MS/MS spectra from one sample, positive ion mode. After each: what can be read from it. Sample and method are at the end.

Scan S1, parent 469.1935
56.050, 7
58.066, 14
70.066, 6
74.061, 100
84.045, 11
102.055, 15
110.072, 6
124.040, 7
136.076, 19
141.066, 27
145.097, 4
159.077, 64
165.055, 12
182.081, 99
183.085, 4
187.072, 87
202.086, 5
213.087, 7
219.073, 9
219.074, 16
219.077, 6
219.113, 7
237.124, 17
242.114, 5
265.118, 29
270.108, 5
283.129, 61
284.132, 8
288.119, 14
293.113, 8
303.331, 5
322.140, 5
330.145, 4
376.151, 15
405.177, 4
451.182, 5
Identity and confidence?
Likely formula C20H28N4O9 ([M+H]+, ion C20H29N4O9+). (p = 0.80). Retention time: 229 s.
Peak assignments: 451.182 C20H27N4O8+ loss of H2O | 405.177 C19H25N4O6+ loss of CH2O2 + H2O | 376.151 C18H22N3O6+ loss of C2H7NO3 | 330.145 C17H20N3O4+ | 322.140 C15H20N3O5+ | 293.113 C14H17N2O5+ | 288.119 C11H18N3O6+ | 283.129 C13H19N2O5+ | 270.108 C11H16N3O5+ | 265.118 C13H17N2O4+ | 242.114 C10H16N3O4+ | 237.124 C12H17N2O3+ | 219.113 C12H15N2O2+ | 219.077 C11H11N2O3+ | 219.073 C6H11N4O5+ | 213.087 C9H13N2O4+ | 202.086 C12H12NO2+ | 187.072 C7H11N2O4+ | 182.081 C9H12NO3+ | 165.055 C9H9O3+ | 159.077 C6H11N2O3+ | 145.097 C6H13N2O2+ | 141.066 C6H9N2O2+ | 136.076 C8H10NO+ | 124.040 C6H6NO2+ | 110.072 C5H8N3+ | 102.055 C4H8NO2+ | 84.045 C4H6NO+ | 74.061 C3H8NO+ | 70.066 C4H8N+ | 58.066 C3H8N+ | 56.050 C3H6N+

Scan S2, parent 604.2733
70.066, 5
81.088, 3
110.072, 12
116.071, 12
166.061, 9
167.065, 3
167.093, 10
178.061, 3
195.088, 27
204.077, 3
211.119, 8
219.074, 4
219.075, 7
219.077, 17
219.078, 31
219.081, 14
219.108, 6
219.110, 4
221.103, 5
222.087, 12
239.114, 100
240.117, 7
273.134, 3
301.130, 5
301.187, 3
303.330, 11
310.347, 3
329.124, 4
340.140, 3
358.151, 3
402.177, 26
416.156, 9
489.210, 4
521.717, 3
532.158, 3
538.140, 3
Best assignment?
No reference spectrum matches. No formula scored well. Fragments with one fitting formula: 167.093 C7H11N4O+, 116.071 C5H10NO2+, 110.072 C5H8N3+. Retention time: 234 s.

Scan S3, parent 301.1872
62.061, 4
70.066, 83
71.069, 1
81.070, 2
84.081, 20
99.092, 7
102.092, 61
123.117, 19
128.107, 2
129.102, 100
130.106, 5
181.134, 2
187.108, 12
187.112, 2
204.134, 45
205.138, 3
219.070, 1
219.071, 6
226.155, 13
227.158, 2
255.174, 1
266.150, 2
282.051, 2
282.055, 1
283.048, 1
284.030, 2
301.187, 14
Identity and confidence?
Likely formula C13H24N4O4 ([M+H]+, ion C13H25N4O4+). (p = 0.72). Retention time: 243 s.
Peak assignments: 301.187 C13H25N4O4+ precursor | 226.155 C11H20N3O2+ loss of C2H5NO2 | 204.134 C8H18N3O3+ loss of C5H7NO | 187.108 C8H15N2O3+ | 129.102 C6H13N2O+ | 123.117 C9H15+ | 102.092 C5H12NO+ | 99.092 C5H11N2+ | 84.081 C5H10N+ | 70.066 C4H8N+
Structure candidates for C13H24N4O4 [M+H]+, most likely first: Pro-Lys-Gly, NCCCCC(NC(=O)C1CCCN1)C(=O)NCC(=O)O: 9% | Pro-Gly-Lys, NCCCCC(NC(=O)CNC(=O)C1CCCN1)C(=O)O: 6% | glycylprolyllysine, NCCCCC(NC(=O)C1CCCN1C(=O)CN)C(=O)O: 4% | CC(N)C(=O)N1CCCC1C(=O)NC(CCCN)C(=O)O (in silico): 3% | not listed: 78%

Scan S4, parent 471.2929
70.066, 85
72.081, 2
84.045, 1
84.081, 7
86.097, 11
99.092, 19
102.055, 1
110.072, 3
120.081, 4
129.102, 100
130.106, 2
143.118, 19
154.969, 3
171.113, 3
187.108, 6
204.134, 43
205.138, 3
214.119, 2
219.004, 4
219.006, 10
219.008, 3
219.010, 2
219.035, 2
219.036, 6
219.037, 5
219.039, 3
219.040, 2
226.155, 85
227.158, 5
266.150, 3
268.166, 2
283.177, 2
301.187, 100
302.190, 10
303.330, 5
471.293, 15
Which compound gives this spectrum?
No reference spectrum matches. No formula scored well. Fragments with one fitting formula: 143.118 C7H15N2O+, 129.102 C6H13N2O+, 99.092 C5H11N2+, 86.097 C5H12N+, 84.081 C5H10N+, 70.066 C4H8N+. Commonly read as 70.066 (proline immonium), though other structures fit. Retention time: 245 s.

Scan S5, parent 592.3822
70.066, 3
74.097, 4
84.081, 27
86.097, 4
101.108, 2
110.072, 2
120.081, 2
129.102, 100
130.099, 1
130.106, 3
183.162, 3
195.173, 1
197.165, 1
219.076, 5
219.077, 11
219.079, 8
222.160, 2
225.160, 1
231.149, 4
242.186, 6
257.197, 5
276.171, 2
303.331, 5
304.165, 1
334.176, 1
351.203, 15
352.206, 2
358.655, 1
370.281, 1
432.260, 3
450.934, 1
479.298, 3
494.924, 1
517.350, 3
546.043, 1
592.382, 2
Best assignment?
Likely formula C29H49N7O6 ([M+H]+, ion C29H50N7O6+). (p = 0.72). Retention time: 248 s.
Peak assignments: 592.382 C29H50N7O6+ precursor | 351.203 C17H27N4O4+ | 257.197 C12H25N4O2+ | 242.186 C12H24N3O2+ | 219.077 C11H11N2O3+ | 129.102 C6H13N2O+ | 86.097 C5H12N+ | 84.081 C5H10N+ | 74.097 C4H12N+

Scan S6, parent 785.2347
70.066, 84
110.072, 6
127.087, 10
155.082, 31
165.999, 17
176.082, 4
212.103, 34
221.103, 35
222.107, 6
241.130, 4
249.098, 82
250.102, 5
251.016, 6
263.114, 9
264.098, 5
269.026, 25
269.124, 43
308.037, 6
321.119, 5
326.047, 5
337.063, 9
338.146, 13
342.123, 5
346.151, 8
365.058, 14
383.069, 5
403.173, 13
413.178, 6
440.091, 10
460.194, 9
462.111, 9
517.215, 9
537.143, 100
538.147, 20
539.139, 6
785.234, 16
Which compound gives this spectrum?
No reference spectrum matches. No formula scored well. Fragments with one fitting formula: 155.082 C7H11N2O2+, 127.087 C6H11N2O+, 110.072 C5H8N3+, 70.066 C4H8N+. Commonly read as 70.066 (proline immonium), though other structures fit. Retention time: 250 s.

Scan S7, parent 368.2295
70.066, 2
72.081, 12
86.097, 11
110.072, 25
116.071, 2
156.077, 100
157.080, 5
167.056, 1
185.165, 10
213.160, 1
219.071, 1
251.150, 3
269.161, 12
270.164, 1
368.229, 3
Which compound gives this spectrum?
Likely formula C17H29N5O4 ([M+H]+, ion C17H30N5O4+). (p = 0.96). Retention time: 254 s.
Peak assignments: 368.229 C17H30N5O4+ precursor | 269.161 C12H21N4O3+ loss of C5H9NO | 185.165 C10H21N2O+ | 156.077 C6H10N3O2+ | 110.072 C5H8N3+ | 86.097 C5H12N+ | 72.081 C4H10N+
Structure candidates for C17H29N5O4 [M+H]+, most likely first: CCC(C)C(N)C(=O)NC(C(=O)NC(Cc1cnc[nH]1)C(=O)O)C(C)C: 30% | CC(C)CC(N)C(=O)NC(C(=O)NC(Cc1cnc[nH]1)C(=O)O)C(C)C: 3% | not listed: 67%

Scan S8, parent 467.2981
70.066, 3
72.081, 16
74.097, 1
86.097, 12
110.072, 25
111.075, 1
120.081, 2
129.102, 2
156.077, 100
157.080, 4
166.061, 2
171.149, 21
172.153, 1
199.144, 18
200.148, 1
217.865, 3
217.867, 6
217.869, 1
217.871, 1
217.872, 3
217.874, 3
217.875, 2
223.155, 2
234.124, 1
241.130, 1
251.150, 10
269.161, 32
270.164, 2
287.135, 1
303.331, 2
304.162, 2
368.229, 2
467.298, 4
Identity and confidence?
Ion formula probably C22H39N6O5+. (p = 0.63). Retention time: 256 s.
Peak assignments: 467.298 C22H39N6O5+ precursor | 269.161 C12H21N4O3+ | 251.150 C12H19N4O2+ | 199.144 C10H19N2O2+ | 171.149 C9H19N2O+ | 156.077 C6H10N3O2+ | 110.072 C5H8N3+ | 86.097 C5H12N+ | 72.081 C4H10N+
Structure candidates for C22H38N6O5 [M+H]+, most likely first: CCC(C)C(NC(=O)C(NC(=O)C(N)C(C)C)C(C)C)C(=O)NC(Cc1cnc[nH]1)C(=O)O (in silico): 8% | CC(C)CC(NC(=O)C(NC(=O)C(N)C(C)C)C(C)C)C(=O)NC(Cc1cnc[nH]1)C(=O)O (in silico): 4% | not listed: 88%

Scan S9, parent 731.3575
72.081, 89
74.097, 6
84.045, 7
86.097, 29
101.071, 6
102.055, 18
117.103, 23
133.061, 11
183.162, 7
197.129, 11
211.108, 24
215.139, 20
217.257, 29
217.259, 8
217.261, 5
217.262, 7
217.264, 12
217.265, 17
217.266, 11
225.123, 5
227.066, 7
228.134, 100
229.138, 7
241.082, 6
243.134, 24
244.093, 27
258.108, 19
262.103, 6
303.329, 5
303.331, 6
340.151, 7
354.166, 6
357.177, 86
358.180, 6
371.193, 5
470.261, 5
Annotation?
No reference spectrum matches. No formula scored well. Fragments with one fitting formula: 117.103 C5H13N2O+, 102.055 C4H8NO2+, 101.071 C4H9N2O+, 86.097 C5H12N+, 84.045 C4H6NO+, 74.097 C4H12N+, 72.081 C4H10N+. Commonly read as 86.097 (leucine or isoleucine immonium), though other structures fit. Retention time: 261 s.

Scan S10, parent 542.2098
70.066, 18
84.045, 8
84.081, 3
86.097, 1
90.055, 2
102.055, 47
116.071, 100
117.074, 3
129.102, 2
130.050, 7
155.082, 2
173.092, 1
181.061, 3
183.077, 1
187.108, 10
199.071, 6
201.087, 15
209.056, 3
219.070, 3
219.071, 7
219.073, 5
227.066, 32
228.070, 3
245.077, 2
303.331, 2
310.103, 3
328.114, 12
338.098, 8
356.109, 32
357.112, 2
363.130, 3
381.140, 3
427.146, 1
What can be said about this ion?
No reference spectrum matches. No formula scored well. Fragments with one fitting formula: 130.050 C5H8NO3+, 116.071 C5H10NO2+, 102.055 C4H8NO2+, 84.045 C4H6NO+, 70.066 C4H8N+. Commonly read as 70.066 (proline immonium), though other structures fit. Retention time: 261 s.

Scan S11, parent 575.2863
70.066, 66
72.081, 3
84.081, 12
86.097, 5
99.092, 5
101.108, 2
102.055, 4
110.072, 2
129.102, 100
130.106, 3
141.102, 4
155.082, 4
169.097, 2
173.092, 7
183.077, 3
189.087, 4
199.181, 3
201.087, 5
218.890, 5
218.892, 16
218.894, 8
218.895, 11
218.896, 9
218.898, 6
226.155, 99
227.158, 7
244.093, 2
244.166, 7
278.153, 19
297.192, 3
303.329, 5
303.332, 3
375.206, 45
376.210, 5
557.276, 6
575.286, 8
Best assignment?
Ion formula probably C24H43N6O8S+. (p = 0.63). Retention time: 263 s.
Peak assignments: 575.286 C24H43N6O8S+ precursor | 557.276 C24H41N6O7S+ loss of H2O | 375.206 C16H31N4O4S+ | 278.153 C11H24N3O3S+ | 244.166 C11H22N3O3+ | 226.155 C11H20N3O2+ | 201.087 C8H13N2O4+ | 173.092 C7H13N2O3+ | 141.102 C7H13N2O+ | 129.102 C6H13N2O+ | 102.055 C4H8NO2+ | 99.092 C5H11N2+ | 86.097 C5H12N+ | 84.081 C5H10N+ | 70.066 C4H8N+

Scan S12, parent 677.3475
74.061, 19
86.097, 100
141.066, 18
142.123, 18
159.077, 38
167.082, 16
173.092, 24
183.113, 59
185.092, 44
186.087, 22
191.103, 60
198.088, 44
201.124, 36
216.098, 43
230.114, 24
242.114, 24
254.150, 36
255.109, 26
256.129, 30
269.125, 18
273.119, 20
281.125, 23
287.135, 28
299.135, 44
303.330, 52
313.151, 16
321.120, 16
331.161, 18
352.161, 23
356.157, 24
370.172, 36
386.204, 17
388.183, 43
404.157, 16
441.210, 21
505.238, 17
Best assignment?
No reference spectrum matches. No formula scored well. Fragments with one fitting formula: 173.092 C7H13N2O3+, 167.082 C8H11N2O2+, 159.077 C6H11N2O3+, 142.123 C8H16NO+, 141.066 C6H9N2O2+, 86.097 C5H12N+, 74.061 C3H8NO+. Commonly read as 86.097 (leucine or isoleucine immonium), though other structures fit. Retention time: 267 s.

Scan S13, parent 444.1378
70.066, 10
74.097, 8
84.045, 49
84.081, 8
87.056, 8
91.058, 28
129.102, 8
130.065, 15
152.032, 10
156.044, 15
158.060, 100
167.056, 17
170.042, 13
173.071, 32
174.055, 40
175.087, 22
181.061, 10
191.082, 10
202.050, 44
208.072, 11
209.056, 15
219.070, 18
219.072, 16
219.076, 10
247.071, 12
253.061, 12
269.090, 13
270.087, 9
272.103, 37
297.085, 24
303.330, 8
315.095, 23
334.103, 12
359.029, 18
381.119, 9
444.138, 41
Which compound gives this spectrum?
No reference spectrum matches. Formula candidates: C19H23N3NaO8+, score 0.22. Losses from the precursor: C5H7NO3 to 315.095. Fragments with one fitting formula: 130.065 C9H8N+, 129.102 C6H13N2O+, 87.056 C3H7N2O+, 84.081 C5H10N+, 84.045 C4H6NO+, 74.097 C4H12N+, 70.066 C4H8N+. Commonly read as 130.065 (indole methylene), 84.045 (glutamate or glutamine fragment), though other structures fit. Retention time: 275 s.

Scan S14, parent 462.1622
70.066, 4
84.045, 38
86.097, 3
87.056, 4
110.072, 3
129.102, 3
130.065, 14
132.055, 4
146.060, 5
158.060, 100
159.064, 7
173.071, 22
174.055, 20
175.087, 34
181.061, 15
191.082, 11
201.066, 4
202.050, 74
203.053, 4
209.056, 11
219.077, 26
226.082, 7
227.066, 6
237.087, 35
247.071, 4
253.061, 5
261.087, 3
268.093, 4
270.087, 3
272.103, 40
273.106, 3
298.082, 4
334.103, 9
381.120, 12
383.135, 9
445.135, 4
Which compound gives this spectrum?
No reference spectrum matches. No formula scored well. Fragments with one fitting formula: 130.065 C9H8N+, 84.045 C4H6NO+. Commonly read as 84.045 (glutamate or glutamine fragment), though other structures fit. Retention time: 279 s.

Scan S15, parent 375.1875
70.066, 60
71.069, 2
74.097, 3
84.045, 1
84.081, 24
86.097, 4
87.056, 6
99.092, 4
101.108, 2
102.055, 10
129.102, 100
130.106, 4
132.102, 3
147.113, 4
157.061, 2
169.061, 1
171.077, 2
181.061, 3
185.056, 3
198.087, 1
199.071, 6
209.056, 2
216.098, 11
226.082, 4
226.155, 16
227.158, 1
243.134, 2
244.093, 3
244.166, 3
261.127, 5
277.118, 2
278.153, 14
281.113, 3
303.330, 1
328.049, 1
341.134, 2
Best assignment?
Ion formula probably C15H27N4O7+. (p = 0.58). Retention time: 279 s.
Peak assignments: 226.155 C11H20N3O2+ | 216.098 C8H14N3O4+ | 199.071 C8H11N2O4+ | 129.102 C6H13N2O+ | 102.055 C4H8NO2+ | 87.056 C3H7N2O+ | 84.081 C5H10N+ | 70.066 C4H8N+

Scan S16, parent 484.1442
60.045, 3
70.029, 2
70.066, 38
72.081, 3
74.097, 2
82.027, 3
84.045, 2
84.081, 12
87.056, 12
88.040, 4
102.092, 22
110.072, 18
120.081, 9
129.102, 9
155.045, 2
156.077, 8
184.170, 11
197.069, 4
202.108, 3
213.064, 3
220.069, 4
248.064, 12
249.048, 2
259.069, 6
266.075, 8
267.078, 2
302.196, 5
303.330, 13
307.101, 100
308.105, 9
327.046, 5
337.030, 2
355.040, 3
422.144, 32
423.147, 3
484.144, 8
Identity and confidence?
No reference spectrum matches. No formula scored well. Fragments with one fitting formula: 156.077 C6H10N3O2+, 129.102 C6H13N2O+, 120.081 C8H10N+, 110.072 C5H8N3+, 102.092 C5H12NO+, 87.056 C3H7N2O+, 84.081 C5H10N+, 70.066 C4H8N+. Commonly read as 110.072 (histidine immonium), 70.066 (proline immonium), though other structures fit. Retention time: 281 s.

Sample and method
Organism: Vipera
Instrument: Q Exactive HF
Preparation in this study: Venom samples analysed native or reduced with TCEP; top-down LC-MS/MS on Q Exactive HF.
Material: venom
Treatment: native (not reduced)
Project: Top-down venomics of 12 turkish viper species
Keywords: Venom, Top-down proteomics, Top-down venomics
